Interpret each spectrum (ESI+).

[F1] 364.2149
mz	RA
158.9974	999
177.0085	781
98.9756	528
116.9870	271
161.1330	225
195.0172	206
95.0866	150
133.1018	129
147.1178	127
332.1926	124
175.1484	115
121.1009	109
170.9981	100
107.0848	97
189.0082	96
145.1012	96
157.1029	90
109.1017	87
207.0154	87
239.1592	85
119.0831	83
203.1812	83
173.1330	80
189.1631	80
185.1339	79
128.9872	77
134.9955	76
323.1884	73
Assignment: Losses from the precursor: C8H13NO5 to 161.1330. By mass alone: 157.1029 C12H13+, 147.1178 C11H15+, 133.1018 C10H13+, 109.1017 C8H13+, 95.0866 C7H11+. Formula: undetermined. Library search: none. Retention 340 s.

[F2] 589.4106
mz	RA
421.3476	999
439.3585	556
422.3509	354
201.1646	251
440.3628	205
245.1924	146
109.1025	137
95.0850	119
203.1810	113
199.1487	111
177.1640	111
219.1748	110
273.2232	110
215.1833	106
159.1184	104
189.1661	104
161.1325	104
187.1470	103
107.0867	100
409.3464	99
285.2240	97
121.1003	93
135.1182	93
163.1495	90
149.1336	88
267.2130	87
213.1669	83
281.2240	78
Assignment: Ion C35H57O7+, likely [M+H]+ of C35H56O7; structure open. Retention 341 s.
Fragment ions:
- m/z 95.0850 C7H11+
- m/z 107.0867 C8H11+
- m/z 109.1025 C8H13+
- m/z 135.1182 C10H15+
- m/z 149.1336 C11H17+
- m/z 159.1184 C12H15+
- m/z 161.1325 C12H17+
- m/z 163.1495 C12H19+
- m/z 177.1640 C13H21+
- m/z 189.1661 C14H21+
- m/z 199.1487 C15H19+
- m/z 201.1646 C15H21+
- m/z 203.1810 C15H23+
- m/z 219.1748 C15H23O+
- m/z 245.1924 C17H25O+
- m/z 267.2130 C20H27+
- m/z 273.2232 C19H29O+
- m/z 285.2240 C20H29O+
- m/z 409.3464 C29H45O+
- m/z 421.3476 C30H45O+
- m/z 439.3585 C30H47O2+

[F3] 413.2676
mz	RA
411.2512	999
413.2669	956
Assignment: Composition C24H38NaO4+; not identified further. Retention 359 s.

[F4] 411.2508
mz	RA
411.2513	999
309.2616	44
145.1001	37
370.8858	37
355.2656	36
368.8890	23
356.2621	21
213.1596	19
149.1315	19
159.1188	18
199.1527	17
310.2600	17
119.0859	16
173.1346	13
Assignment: Composition C24H36NaO4+; not identified further. A better scan would help confirm this. Retention 361 s.
Ranked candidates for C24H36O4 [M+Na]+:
- 3,12-Diketocholanic acid, CC(CCC(=O)O)C1CCC2C3CCC4CC(=O)CCC4(C)C3CC(=O)C12C 24%
- none of these 76%
Fragment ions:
- m/z 119.0859 C9H11+
- m/z 159.1188 C12H15+
- m/z 173.1346 C13H17+
- m/z 309.2616 C23H33+
- m/z 411.2513 C24H36NaO4+ precursor

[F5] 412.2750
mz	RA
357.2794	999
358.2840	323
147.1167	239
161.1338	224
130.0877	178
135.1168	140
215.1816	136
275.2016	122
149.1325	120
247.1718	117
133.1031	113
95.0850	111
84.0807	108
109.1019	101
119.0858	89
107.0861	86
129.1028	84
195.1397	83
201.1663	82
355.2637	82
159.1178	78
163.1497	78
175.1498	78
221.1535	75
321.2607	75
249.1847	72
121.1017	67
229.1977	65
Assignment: By mass alone: 163.1497 C12H19+, 161.1338 C12H17+, 159.1178 C12H15+, 121.1017 C9H13+, 109.1019 C8H13+, 107.0861 C8H11+, 84.0807 C5H10N+. Formula: undetermined. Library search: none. Retention 376 s.

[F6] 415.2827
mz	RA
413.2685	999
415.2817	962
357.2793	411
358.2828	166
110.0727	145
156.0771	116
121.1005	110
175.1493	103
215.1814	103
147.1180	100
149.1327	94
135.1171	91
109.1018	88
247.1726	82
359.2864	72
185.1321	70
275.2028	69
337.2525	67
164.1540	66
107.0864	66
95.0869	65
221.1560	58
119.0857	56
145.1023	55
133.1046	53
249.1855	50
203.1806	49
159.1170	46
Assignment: Composition C24H40NaO4+; not identified further. Retention 378 s.
Fragment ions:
- m/z 95.0869 C7H11+
- m/z 107.0864 C8H11+
- m/z 109.1018 C8H13+
- m/z 119.0857 C9H11+
- m/z 135.1171 C10H15+
- m/z 145.1023 C11H13+
- m/z 147.1180 C11H15+
- m/z 149.1327 C11H17+
- m/z 159.1170 C12H15+
- m/z 175.1493 C13H19+
- m/z 203.1806 C15H23+
- m/z 215.1814 C16H23+
- m/z 221.1560 C14H21O2+
- m/z 247.1726 C16H23O2+
- m/z 275.2028 C18H27O2+
- m/z 415.2817 C24H40NaO4+ precursor

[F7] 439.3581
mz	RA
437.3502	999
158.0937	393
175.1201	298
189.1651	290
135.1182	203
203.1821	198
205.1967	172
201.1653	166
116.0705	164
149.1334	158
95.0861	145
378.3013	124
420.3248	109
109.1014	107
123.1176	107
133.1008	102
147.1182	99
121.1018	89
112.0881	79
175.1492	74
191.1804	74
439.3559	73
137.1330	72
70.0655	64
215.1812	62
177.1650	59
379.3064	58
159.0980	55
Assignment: Composition C30H47O2+; not identified further. Some main peaks are unassigned, so the spectrum may be mixed. Retention 383 s.

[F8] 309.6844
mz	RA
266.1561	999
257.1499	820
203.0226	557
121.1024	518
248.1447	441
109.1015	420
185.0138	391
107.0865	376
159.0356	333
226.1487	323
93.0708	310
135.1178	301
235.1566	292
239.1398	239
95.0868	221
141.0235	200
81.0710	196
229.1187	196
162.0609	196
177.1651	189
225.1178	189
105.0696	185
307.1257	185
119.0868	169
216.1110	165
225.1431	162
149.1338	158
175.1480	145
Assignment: By mass alone: 109.1015 C8H13+, 107.0865 C8H11+, 95.0868 C7H11+, 93.0708 C7H9+, 81.0710 C6H9+. Formula: undetermined. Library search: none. Retention 407 s.

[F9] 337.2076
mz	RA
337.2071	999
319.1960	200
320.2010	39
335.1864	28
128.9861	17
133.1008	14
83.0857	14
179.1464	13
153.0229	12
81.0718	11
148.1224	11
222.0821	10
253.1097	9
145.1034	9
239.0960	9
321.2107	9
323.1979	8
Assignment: Losses from the precursor: H2O to 319.1960. By mass alone: 83.0857 C6H11+. Formula: undetermined. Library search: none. Retention 417 s.

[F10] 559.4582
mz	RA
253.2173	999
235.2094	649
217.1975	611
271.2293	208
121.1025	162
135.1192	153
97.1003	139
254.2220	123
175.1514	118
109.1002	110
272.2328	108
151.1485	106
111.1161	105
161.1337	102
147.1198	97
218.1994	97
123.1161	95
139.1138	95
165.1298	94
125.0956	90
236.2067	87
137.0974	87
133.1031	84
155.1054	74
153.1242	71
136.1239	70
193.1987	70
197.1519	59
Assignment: Tentative composition C32H63O7+. Retention 420 s.
Ranked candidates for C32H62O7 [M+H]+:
- O=C(O)CCCCCCCCC(O)CCCCCCOC(=O)CCCCCCCCC(O)CCCCCCO 7%
- O=C(O)CCCCCCCCC(CCCCCCO)OC(=O)CCCCCCCCC(O)CCCCCCO 6%
- none of these 87%
Fragment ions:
- m/z 97.1003 C7H13+
- m/z 109.1002 C8H13+
- m/z 111.1161 C8H15+
- m/z 121.1025 C9H13+
- m/z 123.1161 C9H15+
- m/z 125.0956 C8H13O+
- m/z 133.1031 C10H13+
- m/z 137.0974 C9H13O+
- m/z 139.1138 C9H15O+
- m/z 151.1485 C11H19+
- m/z 161.1337 C12H17+
- m/z 217.1975 C16H25+
- m/z 253.2173 C16H29O2+
- m/z 271.2293 C16H31O3+

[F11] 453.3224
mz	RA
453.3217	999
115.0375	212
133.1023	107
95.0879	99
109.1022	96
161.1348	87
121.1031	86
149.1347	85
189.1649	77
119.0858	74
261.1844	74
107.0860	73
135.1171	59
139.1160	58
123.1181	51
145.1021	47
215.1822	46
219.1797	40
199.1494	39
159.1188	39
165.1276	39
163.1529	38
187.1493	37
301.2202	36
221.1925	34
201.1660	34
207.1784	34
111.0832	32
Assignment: Tentative composition C24H46NaO6+. A better scan would help confirm this. Retention 426 s.
Fragment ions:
- m/z 107.0860 C8H11+
- m/z 109.1022 C8H13+
- m/z 115.0375 C3H8NaO3+
- m/z 119.0858 C9H11+
- m/z 121.1031 C9H13+
- m/z 123.1181 C9H15+
- m/z 133.1023 C10H13+
- m/z 135.1171 C10H15+
- m/z 145.1021 C11H13+
- m/z 159.1188 C12H15+
- m/z 165.1276 C11H17O+
- m/z 187.1493 C14H19+
- m/z 189.1649 C14H21+
- m/z 199.1494 C15H19+
- m/z 201.1660 C15H21+
- m/z 215.1822 C16H23+
- m/z 221.1925 C15H25O+
- m/z 261.1844 C15H26NaO2+
- m/z 453.3217 C24H46NaO6+ precursor

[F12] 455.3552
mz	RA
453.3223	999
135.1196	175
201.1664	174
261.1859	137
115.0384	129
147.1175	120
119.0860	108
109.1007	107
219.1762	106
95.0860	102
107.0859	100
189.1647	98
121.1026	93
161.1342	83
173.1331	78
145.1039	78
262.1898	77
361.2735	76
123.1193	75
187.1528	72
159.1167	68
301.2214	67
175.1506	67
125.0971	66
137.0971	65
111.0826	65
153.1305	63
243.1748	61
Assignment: Tentative composition C30H47O3+. Retention 427 s.

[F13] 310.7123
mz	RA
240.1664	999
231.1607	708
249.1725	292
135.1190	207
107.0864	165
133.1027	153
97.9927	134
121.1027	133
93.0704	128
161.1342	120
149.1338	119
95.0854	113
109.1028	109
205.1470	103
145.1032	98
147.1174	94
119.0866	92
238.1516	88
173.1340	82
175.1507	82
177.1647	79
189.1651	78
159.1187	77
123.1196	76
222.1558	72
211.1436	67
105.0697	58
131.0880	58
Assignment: By mass alone: 109.1028 C8H13+, 107.0864 C8H11+, 93.0704 C7H9+. Formula: undetermined. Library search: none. Retention 449 s.

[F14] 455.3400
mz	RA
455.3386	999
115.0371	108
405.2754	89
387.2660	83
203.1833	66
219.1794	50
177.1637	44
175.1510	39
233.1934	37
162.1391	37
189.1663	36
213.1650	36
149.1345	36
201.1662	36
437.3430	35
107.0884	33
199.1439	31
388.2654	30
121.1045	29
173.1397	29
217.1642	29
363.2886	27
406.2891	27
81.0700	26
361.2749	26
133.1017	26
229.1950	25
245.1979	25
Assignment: Composition C24H48NaO6+; not identified further. A better scan would help confirm this. Retention 451 s.

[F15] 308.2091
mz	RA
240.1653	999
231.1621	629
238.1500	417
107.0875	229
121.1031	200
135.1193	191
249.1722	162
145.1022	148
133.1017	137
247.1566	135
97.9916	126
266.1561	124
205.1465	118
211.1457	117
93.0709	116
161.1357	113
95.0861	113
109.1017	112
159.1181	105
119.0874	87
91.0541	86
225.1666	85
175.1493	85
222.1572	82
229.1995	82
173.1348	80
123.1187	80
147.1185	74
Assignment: By mass alone: 159.1181 C12H15+, 147.1185 C11H15+, 145.1022 C11H13+, 133.1017 C10H13+, 123.1187 C9H15+, 121.1031 C9H13+, 109.1017 C8H13+, 107.0875 C8H11+, 95.0861 C7H11+, 93.0709 C7H9+. Formula: undetermined. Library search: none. Retention 451 s.

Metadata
Species: Mus musculus
Acquired on: maXis
Study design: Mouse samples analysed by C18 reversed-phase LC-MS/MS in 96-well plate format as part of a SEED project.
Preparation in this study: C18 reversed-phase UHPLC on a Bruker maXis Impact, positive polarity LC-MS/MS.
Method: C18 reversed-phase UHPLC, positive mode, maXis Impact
Project: SEED - select analysis files
